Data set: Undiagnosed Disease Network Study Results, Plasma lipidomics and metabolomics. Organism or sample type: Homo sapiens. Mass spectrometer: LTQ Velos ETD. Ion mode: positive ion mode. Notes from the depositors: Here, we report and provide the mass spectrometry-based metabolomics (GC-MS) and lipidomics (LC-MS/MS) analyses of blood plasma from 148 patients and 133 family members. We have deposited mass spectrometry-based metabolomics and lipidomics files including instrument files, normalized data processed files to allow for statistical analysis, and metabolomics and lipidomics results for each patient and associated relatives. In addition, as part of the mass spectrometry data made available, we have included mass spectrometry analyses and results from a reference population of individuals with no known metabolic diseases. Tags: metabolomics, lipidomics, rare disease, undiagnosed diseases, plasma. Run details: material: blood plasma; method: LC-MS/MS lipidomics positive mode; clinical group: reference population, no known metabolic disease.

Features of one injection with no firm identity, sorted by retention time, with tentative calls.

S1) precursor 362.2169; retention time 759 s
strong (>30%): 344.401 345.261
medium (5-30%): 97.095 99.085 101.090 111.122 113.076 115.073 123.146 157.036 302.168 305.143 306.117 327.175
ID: Ion formula C17H32NO7+; adduct and structure open. This scan alone may not settle the call.

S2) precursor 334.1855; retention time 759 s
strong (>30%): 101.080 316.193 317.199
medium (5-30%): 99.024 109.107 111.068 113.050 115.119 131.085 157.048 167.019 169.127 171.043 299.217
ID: Ion formula C15H28NO7+; adduct and structure open. This scan alone may not settle the call.

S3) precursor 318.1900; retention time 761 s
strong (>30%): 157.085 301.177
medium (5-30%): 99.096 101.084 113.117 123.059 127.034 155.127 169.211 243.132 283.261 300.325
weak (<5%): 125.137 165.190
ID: Ion formula C15H28NO6+; adduct and structure open. This scan alone may not settle the call. Much of the strong signal is not assigned to this ion.

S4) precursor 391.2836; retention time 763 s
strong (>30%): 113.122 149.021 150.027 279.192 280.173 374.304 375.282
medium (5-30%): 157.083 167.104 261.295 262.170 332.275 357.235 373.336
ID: Ion formula probably C24H39O4+. Much of the strong signal is not assigned to this ion.

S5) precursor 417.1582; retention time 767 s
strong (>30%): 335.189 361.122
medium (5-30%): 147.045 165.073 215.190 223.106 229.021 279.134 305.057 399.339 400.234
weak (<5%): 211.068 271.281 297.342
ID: Ion formula probably C19H31O6P2+. This scan alone may not settle the call.

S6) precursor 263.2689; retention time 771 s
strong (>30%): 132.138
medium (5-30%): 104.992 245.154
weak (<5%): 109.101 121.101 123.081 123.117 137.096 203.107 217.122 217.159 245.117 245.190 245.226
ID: Ion formula probably C14H35N2O2+.
Assigned peaks: 132.138: C7H18NO+ (loss of C7H17NO)

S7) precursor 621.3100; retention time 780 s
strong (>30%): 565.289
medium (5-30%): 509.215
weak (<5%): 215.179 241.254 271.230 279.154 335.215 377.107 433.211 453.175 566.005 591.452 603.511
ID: Ion formula C33H51O7P2+; adduct and structure open. This scan alone may not settle the call.

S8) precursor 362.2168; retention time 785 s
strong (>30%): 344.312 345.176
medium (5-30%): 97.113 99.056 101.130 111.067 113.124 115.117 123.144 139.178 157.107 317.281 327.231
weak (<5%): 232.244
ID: Ion formula C17H32NO7+; adduct and structure open. This scan alone may not settle the call.
